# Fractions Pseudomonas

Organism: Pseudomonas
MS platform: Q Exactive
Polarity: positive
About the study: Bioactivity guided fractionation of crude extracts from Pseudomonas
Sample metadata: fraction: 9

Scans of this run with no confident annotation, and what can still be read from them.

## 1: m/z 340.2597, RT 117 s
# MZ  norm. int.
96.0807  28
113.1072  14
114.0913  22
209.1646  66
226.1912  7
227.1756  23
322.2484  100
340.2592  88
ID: [M+H]+ of C18H33N3O3, probably O=C1CCCCCNC(=O)CCCCCNC(=O)CCCCCN1. Likely class: Lactams.
Fragment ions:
- 96.0807 = C6H10N+
- 113.1072 = C6H13N2+
- 114.0913 = C6H12NO+
- 209.1646 = C12H21N2O+
- 226.1912 = C12H24N3O+
- 227.1756 = C12H23N2O2+
- 322.2484 = C18H32N3O2+ (H2O lost)
- 340.2592 = C18H34N3O3+ precursor
Structure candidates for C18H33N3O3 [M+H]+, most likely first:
- O=C1CCCCCNC(=O)CCCCCNC(=O)CCCCCN1: 0.75
- none of these: 0.25

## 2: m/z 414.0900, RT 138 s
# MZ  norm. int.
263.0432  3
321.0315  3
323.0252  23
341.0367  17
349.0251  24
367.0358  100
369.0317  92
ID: Neutral losses: C2H7N to 369.0317, C3H9NO2 to 323.0252. Formula: undetermined. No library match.

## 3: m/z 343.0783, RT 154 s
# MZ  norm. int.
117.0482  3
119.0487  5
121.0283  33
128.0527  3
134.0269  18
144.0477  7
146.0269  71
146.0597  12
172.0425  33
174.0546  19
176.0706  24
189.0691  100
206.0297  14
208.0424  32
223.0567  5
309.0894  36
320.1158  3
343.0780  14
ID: C14H19N2O4S2+; most likely C14H18N2O4S2 as [M+H]+. No structure assigned.
Fragment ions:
- 119.0487 = C8H7O+
- 121.0283 = C7H5O2+
- 134.0269 = C4H8NO2S+
- 144.0477 = C6H10NOS+
- 146.0269 = C5H8NO2S+
- 146.0597 = C9H8NO+
- 172.0425 = C7H10NO2S+
- 174.0546 = C10H8NO2+
- 176.0706 = C10H10NO2+
- 189.0691 = C7H13N2O2S+
- 206.0297 = C7H12NO2S2+
- 208.0424 = C10H10NO2S+
- 223.0567 = C7H15N2O2S2+
- 309.0894 = C14H17N2O4S+ (H2S lost)
- 343.0780 = C14H19N2O4S2+ precursor

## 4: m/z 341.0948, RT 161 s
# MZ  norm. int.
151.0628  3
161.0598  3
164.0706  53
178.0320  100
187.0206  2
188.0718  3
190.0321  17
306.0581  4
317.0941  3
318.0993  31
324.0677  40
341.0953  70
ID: Best ion formula, uncertain: C18H17N2O3S+.
Fragment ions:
- 164.0706 = C9H10NO2+
- 178.0320 = C9H8NOS+
- 190.0321 = C10H8NOS+
- 324.0677 = C18H14NO3S+ (NH3 lost)
- 341.0953 = C18H17N2O3S+ precursor

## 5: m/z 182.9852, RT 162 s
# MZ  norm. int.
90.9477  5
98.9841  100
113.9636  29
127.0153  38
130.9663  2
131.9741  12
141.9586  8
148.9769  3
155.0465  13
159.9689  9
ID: Reads as inorganic or metal-containing ion.

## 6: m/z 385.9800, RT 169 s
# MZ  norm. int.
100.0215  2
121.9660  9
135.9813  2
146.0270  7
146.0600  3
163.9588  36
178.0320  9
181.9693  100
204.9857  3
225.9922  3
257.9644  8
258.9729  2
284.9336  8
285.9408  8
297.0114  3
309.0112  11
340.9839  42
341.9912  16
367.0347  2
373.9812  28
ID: Reads as inorganic or metal-containing ion.

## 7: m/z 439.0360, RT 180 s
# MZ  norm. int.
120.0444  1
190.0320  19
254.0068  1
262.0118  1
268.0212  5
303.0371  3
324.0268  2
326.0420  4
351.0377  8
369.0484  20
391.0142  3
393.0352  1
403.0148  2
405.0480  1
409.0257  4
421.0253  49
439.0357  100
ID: Neutral losses: H2O to 421.0253. Candidate ion formulas, none certain: C22H10F3N2O3S+ (score 0.09, explains 97%). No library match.

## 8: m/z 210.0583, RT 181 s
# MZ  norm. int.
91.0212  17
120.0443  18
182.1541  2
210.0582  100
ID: [M+H]+ of C10H11NO2S; best candidate, uncertain: Aerugine, OCC1CSC(c2ccccc2O)=N1.
Fragment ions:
- 91.0212 = C3H7OS+
- 120.0443 = C7H6NO+ (C3H6OS lost)
- 210.0582 = C10H12NO2S+ precursor
Structure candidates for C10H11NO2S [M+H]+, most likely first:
- Aerugine, OCC1CSC(c2ccccc2O)=N1: 0.68
- O=C1C=CC=CC1=C1NC(CO)CS1: 0.06
- none of these: 0.26

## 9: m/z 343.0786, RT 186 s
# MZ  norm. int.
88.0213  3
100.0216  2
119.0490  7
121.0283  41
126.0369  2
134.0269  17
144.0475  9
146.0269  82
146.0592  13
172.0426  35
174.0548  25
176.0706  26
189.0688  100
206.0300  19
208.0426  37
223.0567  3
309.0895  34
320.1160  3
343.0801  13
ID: C14H19N2O4S2+; most likely C14H18N2O4S2 as [M+H]+. No structure assigned.
Fragment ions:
- 119.0490 = C8H7O+
- 121.0283 = C7H5O2+
- 134.0269 = C4H8NO2S+
- 144.0475 = C6H10NOS+
- 146.0269 = C5H8NO2S+
- 146.0592 = C9H8NO+
- 172.0426 = C7H10NO2S+
- 174.0548 = C10H8NO2+
- 176.0706 = C10H10NO2+
- 189.0688 = C7H13N2O2S+
- 206.0300 = C7H12NO2S2+
- 208.0426 = C10H10NO2S+
- 309.0895 = C14H17N2O4S+ (H2S lost)
- 343.0801 = C14H19N2O4S2+ precursor

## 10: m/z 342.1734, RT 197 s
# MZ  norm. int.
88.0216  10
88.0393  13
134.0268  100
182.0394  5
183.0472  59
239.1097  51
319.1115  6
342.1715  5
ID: C17H28NO4S+; most likely C17H27NO4S as [M+H]+. No structure assigned. Likely class: Carboxylic acids and derivatives.
Fragment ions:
- 88.0216 = C3H6NS+
- 88.0393 = C3H6NO2+
- 134.0268 = C4H8NO2S+
- 183.0472 = C9H11O2S+
- 239.1097 = C13H19O2S+
- 342.1715 = C17H28NO4S+ precursor

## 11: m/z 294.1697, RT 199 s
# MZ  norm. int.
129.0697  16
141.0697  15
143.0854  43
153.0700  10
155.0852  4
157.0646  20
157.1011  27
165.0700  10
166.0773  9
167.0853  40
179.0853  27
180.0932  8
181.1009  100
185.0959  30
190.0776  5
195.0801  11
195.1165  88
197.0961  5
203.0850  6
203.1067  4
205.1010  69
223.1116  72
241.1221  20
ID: C16H24NO4+; most likely C16H20O4 as [M+NH4]+. No structure assigned.
Fragment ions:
- 129.0697 = C10H9+
- 141.0697 = C11H9+
- 143.0854 = C11H11+
- 153.0700 = C12H9+
- 155.0852 = C12H11+
- 157.0646 = C11H9O+
- 157.1011 = C12H13+
- 165.0700 = C13H9+
- 167.0853 = C13H11+
- 179.0853 = C14H11+
- 181.1009 = C14H13+
- 185.0959 = C13H13O+
- 195.0801 = C14H11O+ (C2H13NO3 lost)
- 195.1165 = C15H15+ (CH9NO4 lost)
- 197.0961 = C14H13O+ (C2H11NO3 lost)
- 205.1010 = C16H13+ (H11NO4 lost)
- 223.1116 = C16H15O+ (H9NO3 lost)
- 241.1221 = C16H17O2+ (2 H2O + NH3 lost)

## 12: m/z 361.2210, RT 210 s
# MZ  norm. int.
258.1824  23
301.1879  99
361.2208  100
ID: Best ion formula, uncertain: C17H30N4NaO3+.
Fragment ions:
- 258.1824 = C15H25NNaO+
- 301.1879 = C16H26N2NaO2+ (CH4N2O lost)
- 361.2208 = C17H30N4NaO3+ precursor

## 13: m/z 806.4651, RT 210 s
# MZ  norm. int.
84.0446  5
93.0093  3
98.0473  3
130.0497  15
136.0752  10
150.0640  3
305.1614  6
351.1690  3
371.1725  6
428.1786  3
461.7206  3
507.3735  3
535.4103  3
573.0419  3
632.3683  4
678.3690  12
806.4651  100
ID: Low-mass fragments fit 130.0497 C5H8NO3+, 84.0446 C4H6NO+. Formula: undetermined. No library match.

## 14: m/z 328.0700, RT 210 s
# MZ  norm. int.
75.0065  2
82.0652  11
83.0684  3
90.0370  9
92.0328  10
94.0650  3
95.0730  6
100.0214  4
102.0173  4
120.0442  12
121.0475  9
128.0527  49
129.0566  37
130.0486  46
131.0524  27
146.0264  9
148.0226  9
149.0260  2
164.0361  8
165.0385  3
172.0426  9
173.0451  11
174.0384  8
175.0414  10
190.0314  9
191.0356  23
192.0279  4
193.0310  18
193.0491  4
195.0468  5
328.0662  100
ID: Low-mass fragments fit 94.0650 C6H8N+, 82.0652 C5H8N+. Formula: undetermined. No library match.

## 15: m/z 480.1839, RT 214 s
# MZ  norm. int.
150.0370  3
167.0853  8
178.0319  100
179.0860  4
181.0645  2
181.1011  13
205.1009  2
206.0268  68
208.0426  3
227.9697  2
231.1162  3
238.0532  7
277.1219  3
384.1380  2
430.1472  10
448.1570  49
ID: C27H30NO5S+; most likely C27H29NO5S as [M+H]+. No structure assigned.
Fragment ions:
- 167.0853 = C13H11+
- 178.0319 = C9H8NOS+
- 181.1011 = C14H13+
- 206.0268 = C10H8NO2S+
- 238.0532 = C11H12NO3S+
- 430.1472 = C26H24NO3S+ (CH6O2 lost)
- 448.1570 = C26H26NO4S+ (CH4O lost)
